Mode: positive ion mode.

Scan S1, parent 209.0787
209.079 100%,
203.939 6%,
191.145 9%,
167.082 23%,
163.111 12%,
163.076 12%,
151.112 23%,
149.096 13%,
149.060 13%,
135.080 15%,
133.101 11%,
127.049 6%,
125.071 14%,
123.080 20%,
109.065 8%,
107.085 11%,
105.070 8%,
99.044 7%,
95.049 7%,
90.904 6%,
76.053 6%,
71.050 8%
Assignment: Ion formula probably C9H14NaO4+. This scan alone may not settle the call. tR 62 s.

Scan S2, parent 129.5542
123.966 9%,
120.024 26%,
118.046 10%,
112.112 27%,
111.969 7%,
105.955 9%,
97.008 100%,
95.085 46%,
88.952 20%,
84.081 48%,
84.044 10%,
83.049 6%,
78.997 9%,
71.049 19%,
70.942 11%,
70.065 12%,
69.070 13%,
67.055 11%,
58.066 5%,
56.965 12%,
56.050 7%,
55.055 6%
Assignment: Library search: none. Formula: undetermined. tR 55 s.

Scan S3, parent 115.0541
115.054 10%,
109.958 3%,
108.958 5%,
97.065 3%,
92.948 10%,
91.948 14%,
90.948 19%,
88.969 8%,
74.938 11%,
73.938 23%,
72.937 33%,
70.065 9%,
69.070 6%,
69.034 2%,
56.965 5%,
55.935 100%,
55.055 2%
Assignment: Reads as inorganic or metal-containing ion. Estimated probability 0.80. tR 77 s.

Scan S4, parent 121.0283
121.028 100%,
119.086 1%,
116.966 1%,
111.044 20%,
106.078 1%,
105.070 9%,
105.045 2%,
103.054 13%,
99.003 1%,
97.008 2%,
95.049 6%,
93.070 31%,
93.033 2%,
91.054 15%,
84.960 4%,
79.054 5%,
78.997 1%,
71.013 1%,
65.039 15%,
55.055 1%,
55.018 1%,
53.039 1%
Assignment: Ion formula C7H5O2+; adduct and structure open. tR 75 s.

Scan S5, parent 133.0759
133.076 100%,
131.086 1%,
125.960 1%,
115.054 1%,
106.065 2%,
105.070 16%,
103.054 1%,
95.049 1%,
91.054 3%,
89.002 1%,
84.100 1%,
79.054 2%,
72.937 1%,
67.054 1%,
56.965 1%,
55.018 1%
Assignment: Ion formula C8H9N2+; adduct and structure open. tR 72 s.

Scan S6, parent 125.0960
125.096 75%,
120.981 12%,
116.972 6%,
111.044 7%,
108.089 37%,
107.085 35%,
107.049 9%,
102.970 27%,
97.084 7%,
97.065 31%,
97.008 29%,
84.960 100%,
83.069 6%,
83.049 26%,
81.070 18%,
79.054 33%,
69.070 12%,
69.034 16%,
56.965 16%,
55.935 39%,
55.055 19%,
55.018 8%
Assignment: Ion C8H13O+, likely [M+H]+ of C8H12O; structure open. tR 68 s.

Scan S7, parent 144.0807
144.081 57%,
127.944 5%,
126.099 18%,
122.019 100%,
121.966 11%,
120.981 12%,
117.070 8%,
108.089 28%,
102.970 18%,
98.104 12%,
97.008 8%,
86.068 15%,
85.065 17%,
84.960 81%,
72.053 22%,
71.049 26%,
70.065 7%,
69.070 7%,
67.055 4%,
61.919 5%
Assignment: Ion formula probably C10H10N+. This scan alone may not settle the call. Some main peaks are unassigned, so the spectrum may be mixed. tR 59 s.

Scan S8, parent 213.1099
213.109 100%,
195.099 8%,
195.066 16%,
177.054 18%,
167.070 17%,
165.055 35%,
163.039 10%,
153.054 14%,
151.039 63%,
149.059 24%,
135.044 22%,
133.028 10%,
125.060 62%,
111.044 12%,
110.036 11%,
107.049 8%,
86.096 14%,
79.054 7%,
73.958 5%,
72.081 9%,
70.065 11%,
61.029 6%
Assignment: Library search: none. Formula: undetermined. Losses from the precursor: H2O to 195.099. By mass alone: 167.070 C9H11O3+, 153.054 C8H9O3+, 72.081 C4H10N+, 70.065 C4H8N+, 61.029 C2H5O2+. Commonly read as 70.065 (proline immonium), though other structures fit. tR 56 s.

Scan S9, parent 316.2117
316.212 100% [precursor],
260.149 2%,
216.123 92% [C10H18NO4+],
184.170 2%,
176.092 24% [C7H14NO4+],
159.065 24% [C7H11O4+],
148.196 1%,
144.066 2%,
132.059 1%,
123.117 3%,
115.039 6% [C5H7O3+],
107.074 1%,
102.091 6% [C5H12NO+],
99.044 4% [C5H7O2+],
85.069 1%,
85.065 7% [C5H9O+],
84.081 6% [C5H10N+],
81.070 2%,
57.070 3%
Assignment: [M+H]+ of C16H29NO5; best candidate, uncertain: COC(=O)CCC(=O)OCCN1C(C)(C)CC(O)CC1(C)C. Estimated probability 0.66. tR 70 s.
Chance of each structure for C16H29NO5 [M+H]+: COC(=O)CCC(=O)OCCN1C(C)(C)CC(O)CC1(C)C (0.66) | C=C(CC(=O)OC)OOCCN1C(C)(C)CC(O)CC1(C)C (0.06) | COC(=O)CCC(=O)OCCN1C(C)(C)CCC(O)C1(C)C (0.03) | something else (0.25)

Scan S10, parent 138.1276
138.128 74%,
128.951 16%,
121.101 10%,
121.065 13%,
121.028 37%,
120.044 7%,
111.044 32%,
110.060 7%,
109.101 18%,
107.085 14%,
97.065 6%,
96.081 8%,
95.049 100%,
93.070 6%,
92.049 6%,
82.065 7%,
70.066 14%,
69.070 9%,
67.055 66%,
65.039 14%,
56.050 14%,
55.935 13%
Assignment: Ion formula probably C9H16N+. tR 79 s.

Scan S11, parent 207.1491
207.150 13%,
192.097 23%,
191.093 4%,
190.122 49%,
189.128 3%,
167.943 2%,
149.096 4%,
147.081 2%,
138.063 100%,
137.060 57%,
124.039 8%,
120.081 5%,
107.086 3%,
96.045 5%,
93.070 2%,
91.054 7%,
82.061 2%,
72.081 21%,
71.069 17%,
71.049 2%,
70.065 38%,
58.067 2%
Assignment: Ion formula probably C12H19N2O+. tR 63 s.

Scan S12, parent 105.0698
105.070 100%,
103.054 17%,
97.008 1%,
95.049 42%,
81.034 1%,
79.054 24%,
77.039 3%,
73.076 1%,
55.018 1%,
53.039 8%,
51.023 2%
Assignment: Ion formula C8H9+; adduct and structure open. tR 59 s.

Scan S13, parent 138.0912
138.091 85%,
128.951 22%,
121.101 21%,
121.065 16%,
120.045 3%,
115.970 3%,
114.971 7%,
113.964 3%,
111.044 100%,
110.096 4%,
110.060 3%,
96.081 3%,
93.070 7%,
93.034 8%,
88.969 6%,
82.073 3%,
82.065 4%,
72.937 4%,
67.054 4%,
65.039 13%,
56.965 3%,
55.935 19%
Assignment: Ion formula probably C8H12NO+. tR 63 s.

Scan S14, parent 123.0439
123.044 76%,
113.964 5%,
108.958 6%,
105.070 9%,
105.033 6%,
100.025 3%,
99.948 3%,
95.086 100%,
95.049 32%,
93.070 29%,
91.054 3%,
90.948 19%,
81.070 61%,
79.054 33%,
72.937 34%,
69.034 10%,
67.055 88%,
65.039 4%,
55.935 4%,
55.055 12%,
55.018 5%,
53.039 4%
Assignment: Ion C7H7O2+, likely [M+H]+ of C7H6O2; structure open. tR 76 s.

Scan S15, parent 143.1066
143.107 15% [precursor],
125.096 32% [C8H13O+ (H2O lost)],
120.980 7%,
120.023 100%,
107.086 31% [C8H11+ (2 H2O lost)],
97.101 18% [C7H13+ (CH2O2 lost)],
97.065 12% [C6H9O+ (C2H6O lost)],
97.008 21%,
85.065 51% [C5H9O+ (C3H6O lost)],
84.964 6%,
84.960 37%,
83.086 9% [C6H11+ (C2H4O2 lost)],
83.049 11% [C5H7O+ (C3H8O lost)],
81.070 7% [C6H9+ (C2H6O2 lost)],
78.997 7%,
73.065 15% [C4H9O+ (C4H6O lost)],
73.029 12% [C3H5O2+ (C5H10 lost)],
71.049 63% [C4H7O+ (C4H8O lost)],
69.070 7% [C5H9+ (C3H6O2 lost)],
67.055 7% [C5H7+ (C3H8O2 lost)],
56.965 6%,
55.055 7% [C4H7+ (C4H8O2 lost)]
Assignment: Ion formula C8H15O2+; adduct and structure open. Estimated probability 0.94. tR 67 s.

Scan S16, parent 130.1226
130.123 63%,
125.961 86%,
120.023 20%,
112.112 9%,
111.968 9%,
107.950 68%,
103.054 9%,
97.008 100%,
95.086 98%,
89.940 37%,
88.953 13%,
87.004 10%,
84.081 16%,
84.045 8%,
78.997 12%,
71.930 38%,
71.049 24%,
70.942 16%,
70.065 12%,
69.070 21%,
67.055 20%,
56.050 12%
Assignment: Ion C7H16NO+, likely [M+H]+ of C7H15NO; structure open. Some main peaks are unassigned, so the spectrum may be mixed. tR 60 s.

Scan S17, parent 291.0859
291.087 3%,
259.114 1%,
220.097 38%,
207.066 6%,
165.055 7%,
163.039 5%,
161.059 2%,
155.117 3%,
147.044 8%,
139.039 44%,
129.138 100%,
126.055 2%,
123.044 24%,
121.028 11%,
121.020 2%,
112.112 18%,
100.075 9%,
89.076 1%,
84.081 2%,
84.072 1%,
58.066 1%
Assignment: Ion formula C15H15O6+; adduct and structure open. Some main peaks are unassigned, so the spectrum may be mixed. tR 70 s.

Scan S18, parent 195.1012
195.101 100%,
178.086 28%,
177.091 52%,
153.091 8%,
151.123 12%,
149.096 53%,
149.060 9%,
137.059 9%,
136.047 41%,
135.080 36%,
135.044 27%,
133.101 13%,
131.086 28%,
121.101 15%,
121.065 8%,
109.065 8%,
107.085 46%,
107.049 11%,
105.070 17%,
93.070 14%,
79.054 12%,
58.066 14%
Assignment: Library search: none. Formula: undetermined. Losses from the precursor: H2O to 177.091, CH2O2 to 149.096, C2H4O2 to 135.080, CH2O2 + H2O to 131.086. By mass alone: 153.091 C9H13O2+, 149.096 C10H13O+, 135.080 C9H11O+, 131.086 C10H11+, 121.065 C8H9O+, 109.065 C7H9O+, 107.085 C8H11+, 107.049 C7H7O+, 105.070 C8H9+, 93.070 C7H9+, 79.054 C6H7+, 58.066 C3H8N+. tR 66 s.

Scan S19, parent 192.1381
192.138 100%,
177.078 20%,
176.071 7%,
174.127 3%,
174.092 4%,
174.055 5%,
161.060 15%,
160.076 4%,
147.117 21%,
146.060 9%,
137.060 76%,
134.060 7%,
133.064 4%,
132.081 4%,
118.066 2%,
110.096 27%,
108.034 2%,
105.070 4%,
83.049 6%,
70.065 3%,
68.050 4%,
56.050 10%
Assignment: Ion C12H18NO+, likely [M+H]+ of C12H17NO; structure open. tR 68 s.

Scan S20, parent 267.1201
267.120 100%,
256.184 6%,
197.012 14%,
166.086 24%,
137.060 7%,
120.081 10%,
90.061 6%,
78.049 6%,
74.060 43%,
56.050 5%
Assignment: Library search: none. Formula: undetermined. By mass alone: 120.081 C8H10N+, 74.060 C3H8NO+. Commonly read as 120.081 (phenylalanine immonium), though other structures fit. tR 60 s.

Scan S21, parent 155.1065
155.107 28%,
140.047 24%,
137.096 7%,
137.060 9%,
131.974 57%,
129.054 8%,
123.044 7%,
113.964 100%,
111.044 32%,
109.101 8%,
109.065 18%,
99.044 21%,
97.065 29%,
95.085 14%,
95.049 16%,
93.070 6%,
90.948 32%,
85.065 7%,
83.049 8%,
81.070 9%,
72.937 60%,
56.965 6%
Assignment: Ion C9H15O2+, likely [M+H]+ of C9H14O2; structure open. Some main peaks are unassigned, so the spectrum may be mixed. tR 69 s.

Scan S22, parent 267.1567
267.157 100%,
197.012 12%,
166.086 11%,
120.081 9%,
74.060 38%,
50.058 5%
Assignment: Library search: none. Formula: undetermined. By mass alone: 120.081 C8H10N+, 74.060 C3H8NO+. Commonly read as 120.081 (phenylalanine immonium), though other structures fit. tR 64 s.

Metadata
Source given for the study: environmental samples
Instrument: Q Exactive
Sample: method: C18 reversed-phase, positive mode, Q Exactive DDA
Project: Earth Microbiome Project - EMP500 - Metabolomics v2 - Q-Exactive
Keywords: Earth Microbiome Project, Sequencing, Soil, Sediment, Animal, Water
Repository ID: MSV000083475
